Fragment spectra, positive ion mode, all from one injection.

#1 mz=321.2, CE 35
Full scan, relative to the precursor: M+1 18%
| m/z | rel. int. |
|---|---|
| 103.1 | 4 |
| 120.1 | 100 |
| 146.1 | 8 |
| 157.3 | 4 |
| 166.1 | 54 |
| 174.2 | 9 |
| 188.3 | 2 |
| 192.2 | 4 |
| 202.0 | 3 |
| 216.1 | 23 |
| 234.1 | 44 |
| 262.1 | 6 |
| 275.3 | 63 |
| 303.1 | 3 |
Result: Tentative composition C18H29N2O3+. This spectrum alone may not be enough to confirm it. Elutes at 1359 s.

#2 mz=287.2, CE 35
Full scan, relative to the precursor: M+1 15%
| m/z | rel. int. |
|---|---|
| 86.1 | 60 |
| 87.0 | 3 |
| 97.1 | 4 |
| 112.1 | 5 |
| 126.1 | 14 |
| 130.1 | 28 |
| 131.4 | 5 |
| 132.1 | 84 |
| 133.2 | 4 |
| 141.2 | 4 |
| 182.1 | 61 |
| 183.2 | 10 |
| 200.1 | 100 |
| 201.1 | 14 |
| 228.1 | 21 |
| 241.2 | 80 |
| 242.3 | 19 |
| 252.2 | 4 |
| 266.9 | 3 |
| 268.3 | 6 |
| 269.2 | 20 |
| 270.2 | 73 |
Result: Tentative composition C15H31N2O3+. This spectrum alone may not be enough to confirm it. Elutes at 1318 s.

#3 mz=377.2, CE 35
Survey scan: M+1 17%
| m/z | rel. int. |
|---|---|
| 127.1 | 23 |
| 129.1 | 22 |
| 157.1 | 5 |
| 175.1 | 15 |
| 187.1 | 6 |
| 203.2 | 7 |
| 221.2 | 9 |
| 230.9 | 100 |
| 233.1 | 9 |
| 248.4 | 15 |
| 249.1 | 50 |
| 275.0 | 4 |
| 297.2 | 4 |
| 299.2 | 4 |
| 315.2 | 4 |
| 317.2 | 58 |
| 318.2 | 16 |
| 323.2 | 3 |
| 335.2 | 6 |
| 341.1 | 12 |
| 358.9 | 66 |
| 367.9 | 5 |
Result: Tentative composition C17H29O9+. This spectrum alone may not be enough to confirm it. Elutes at 1369 s.

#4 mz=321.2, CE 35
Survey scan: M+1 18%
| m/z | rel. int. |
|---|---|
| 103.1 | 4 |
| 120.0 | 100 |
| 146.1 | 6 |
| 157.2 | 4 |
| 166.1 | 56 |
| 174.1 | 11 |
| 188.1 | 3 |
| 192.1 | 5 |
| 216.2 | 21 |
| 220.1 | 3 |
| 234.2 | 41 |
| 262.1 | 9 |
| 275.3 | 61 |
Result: Tentative composition C18H29N2O3+. This spectrum alone may not be enough to confirm it. Elutes at 1355 s.

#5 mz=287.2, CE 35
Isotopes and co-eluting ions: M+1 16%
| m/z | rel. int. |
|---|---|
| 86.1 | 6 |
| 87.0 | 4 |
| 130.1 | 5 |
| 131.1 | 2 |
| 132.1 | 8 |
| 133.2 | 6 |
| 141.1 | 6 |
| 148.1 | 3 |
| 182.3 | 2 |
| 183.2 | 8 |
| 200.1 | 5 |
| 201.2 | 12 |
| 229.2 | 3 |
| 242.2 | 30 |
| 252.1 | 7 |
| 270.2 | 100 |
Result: Tentative composition C15H31N2O3+. This spectrum alone may not be enough to confirm it. Elutes at 1315 s.

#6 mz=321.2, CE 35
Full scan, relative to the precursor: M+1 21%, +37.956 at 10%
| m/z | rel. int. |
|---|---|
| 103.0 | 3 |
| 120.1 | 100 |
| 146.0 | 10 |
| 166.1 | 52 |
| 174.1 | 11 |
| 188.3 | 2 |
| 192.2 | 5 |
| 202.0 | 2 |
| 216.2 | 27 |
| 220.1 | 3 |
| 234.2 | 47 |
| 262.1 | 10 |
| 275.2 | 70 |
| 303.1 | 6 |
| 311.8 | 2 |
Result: Tentative composition C18H29N2O3+. This spectrum alone may not be enough to confirm it. Elutes at 1361 s.

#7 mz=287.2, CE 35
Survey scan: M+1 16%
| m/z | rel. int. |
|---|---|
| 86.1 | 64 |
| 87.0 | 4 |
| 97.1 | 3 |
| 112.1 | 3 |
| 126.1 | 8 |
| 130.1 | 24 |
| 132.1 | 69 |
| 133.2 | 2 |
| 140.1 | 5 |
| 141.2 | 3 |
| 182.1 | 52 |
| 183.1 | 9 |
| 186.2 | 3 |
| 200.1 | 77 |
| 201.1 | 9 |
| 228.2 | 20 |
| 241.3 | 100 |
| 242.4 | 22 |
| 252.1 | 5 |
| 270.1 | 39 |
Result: Tentative composition C15H31N2O3+. This spectrum alone may not be enough to confirm it. Elutes at 1307 s.

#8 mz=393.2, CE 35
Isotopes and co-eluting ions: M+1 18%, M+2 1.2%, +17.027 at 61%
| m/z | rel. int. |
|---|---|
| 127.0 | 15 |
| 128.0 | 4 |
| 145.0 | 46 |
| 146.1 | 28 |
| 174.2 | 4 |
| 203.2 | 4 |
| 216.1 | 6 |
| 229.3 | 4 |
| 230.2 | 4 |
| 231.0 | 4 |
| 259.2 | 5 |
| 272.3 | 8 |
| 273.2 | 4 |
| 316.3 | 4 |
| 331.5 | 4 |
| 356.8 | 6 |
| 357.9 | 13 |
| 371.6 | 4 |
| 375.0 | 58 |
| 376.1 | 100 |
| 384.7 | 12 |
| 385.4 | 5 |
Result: Tentative composition C17H29O10+. This spectrum alone may not be enough to confirm it. Elutes at 1376 s.

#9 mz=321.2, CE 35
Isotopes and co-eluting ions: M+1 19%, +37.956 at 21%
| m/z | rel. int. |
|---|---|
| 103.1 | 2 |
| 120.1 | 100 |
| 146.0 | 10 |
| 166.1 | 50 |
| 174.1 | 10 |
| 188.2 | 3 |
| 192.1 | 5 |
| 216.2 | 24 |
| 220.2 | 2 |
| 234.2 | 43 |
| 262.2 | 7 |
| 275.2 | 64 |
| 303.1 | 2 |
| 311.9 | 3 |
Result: Tentative composition C18H29N2O3+. This spectrum alone may not be enough to confirm it. Elutes at 1353 s.

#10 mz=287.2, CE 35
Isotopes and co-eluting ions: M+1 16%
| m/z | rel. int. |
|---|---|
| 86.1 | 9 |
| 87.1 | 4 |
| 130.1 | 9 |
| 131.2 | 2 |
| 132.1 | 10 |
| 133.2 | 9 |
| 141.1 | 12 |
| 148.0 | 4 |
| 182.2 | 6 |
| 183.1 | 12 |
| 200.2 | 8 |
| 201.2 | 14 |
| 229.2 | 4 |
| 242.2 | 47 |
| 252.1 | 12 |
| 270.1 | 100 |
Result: Tentative composition C15H31N2O3+. This spectrum alone may not be enough to confirm it. Elutes at 1312 s.

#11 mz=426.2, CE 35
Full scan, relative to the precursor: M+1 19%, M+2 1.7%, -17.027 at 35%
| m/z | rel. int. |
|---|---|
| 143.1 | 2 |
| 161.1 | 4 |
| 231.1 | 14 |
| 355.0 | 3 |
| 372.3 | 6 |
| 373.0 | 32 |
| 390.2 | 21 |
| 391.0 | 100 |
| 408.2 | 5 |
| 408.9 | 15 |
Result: Tentative composition C17H32NO11+. This spectrum alone may not be enough to confirm it. Elutes at 1325 s.

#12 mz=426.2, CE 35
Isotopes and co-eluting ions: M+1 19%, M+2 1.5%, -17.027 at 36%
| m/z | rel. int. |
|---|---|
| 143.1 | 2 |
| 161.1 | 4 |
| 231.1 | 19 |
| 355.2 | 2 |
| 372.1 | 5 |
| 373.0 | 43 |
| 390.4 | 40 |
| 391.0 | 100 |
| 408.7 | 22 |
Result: Tentative composition C17H32NO11+. This spectrum alone may not be enough to confirm it. Elutes at 1328 s.

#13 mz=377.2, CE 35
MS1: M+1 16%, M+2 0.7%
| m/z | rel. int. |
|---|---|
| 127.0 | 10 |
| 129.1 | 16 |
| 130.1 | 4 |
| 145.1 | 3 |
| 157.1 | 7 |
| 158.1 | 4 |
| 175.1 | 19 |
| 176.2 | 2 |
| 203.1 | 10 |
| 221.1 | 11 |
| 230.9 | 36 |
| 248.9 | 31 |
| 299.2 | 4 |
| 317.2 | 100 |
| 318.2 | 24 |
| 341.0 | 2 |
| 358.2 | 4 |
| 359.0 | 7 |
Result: Tentative composition C17H29O9+. This spectrum alone may not be enough to confirm it. Elutes at 1398 s.

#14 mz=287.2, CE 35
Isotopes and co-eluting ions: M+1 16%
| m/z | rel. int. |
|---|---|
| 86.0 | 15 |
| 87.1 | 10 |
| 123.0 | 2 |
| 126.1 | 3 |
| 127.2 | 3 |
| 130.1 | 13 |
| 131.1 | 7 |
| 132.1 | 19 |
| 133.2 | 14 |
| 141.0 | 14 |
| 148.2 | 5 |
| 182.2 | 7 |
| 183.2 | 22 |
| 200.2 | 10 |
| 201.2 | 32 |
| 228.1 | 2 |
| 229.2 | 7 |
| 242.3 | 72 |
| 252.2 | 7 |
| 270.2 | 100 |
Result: Tentative composition C15H31N2O3+. This spectrum alone may not be enough to confirm it. Elutes at 1307 s.

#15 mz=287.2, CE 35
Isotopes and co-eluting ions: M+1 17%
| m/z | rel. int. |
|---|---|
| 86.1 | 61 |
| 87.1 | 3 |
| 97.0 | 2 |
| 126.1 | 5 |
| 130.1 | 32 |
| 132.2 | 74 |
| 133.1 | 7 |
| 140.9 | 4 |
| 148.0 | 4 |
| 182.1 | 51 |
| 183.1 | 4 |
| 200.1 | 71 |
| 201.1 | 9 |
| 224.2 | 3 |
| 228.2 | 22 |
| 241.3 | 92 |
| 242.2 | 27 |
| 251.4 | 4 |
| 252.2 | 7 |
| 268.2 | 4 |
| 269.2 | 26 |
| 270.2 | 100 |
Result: Tentative composition C15H31N2O3+. This spectrum alone may not be enough to confirm it. Elutes at 1316 s.

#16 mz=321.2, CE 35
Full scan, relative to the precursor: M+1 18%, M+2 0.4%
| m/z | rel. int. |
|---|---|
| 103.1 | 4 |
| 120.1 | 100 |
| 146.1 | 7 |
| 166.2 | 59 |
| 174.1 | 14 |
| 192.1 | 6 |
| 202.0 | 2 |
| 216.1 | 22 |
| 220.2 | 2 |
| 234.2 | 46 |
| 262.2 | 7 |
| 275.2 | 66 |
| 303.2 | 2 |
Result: Tentative composition C18H29N2O3+. This spectrum alone may not be enough to confirm it. Elutes at 1357 s.

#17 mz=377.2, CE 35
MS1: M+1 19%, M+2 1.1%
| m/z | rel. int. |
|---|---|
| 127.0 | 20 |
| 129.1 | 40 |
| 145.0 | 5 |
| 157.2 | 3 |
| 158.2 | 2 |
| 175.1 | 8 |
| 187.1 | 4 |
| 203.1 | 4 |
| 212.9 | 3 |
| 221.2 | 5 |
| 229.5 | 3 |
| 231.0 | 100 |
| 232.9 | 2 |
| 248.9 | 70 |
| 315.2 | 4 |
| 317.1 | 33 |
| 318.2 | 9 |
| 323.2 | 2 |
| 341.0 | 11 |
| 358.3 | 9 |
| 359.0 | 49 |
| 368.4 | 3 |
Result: Tentative composition C17H29O9+. This spectrum alone may not be enough to confirm it. Elutes at 1364 s.

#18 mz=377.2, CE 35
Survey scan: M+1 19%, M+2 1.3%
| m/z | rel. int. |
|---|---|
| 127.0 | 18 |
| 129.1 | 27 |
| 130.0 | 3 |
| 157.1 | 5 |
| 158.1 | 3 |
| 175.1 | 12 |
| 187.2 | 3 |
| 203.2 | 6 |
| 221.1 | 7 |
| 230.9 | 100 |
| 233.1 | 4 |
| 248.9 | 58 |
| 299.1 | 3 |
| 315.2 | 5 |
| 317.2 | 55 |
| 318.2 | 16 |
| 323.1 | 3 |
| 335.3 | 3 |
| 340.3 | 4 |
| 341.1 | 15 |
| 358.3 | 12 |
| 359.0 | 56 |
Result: Tentative composition C17H29O9+. This spectrum alone may not be enough to confirm it. Elutes at 1366 s.

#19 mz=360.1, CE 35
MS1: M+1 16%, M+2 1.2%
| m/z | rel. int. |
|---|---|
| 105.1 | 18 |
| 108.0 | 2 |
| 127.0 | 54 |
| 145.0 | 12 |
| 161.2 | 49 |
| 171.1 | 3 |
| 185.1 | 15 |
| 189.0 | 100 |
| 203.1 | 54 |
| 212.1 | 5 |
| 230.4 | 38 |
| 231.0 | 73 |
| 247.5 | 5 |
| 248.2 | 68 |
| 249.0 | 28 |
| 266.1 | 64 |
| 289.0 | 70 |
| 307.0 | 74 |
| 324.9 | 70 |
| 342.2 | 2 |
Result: Tentative composition C15H22NO9+. This spectrum alone may not be enough to confirm it. Elutes at 1307 s.

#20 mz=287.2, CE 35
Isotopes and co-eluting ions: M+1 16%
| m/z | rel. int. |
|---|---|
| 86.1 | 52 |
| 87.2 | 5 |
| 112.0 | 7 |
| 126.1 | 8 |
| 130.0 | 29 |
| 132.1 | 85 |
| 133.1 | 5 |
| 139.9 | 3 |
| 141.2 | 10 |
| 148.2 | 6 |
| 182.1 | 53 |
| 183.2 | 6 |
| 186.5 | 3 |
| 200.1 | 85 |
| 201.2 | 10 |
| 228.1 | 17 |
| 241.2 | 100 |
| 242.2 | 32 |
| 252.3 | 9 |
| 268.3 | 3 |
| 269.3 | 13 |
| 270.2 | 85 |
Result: Tentative composition C15H31N2O3+. This spectrum alone may not be enough to confirm it. Elutes at 1314 s.

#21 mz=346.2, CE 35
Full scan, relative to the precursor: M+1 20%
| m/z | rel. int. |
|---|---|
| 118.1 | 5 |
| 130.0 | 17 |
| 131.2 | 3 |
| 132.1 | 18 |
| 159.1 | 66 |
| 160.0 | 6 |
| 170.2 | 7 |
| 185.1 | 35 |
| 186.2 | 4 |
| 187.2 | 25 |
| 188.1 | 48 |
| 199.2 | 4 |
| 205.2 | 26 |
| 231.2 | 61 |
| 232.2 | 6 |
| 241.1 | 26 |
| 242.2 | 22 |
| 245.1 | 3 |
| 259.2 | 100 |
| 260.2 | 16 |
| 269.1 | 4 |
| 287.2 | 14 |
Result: Tentative composition C19H28N3O3+. This spectrum alone may not be enough to confirm it. Elutes at 1310 s.

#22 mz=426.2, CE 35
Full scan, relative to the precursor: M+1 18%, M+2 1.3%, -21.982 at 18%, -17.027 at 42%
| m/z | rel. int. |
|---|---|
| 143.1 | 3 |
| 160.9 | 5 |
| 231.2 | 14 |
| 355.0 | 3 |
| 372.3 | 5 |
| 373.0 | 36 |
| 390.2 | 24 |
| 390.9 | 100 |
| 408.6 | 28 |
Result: Tentative composition C17H32NO11+. This spectrum alone may not be enough to confirm it. Elutes at 1323 s.

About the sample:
Listed for the study as a whole: Physcomitrium patens, blank sample
MS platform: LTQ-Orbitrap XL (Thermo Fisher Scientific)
Sample metadata: tissue: gametophore; treatment: control; organism: Physcomitrium patens; strain: Gransden
Study: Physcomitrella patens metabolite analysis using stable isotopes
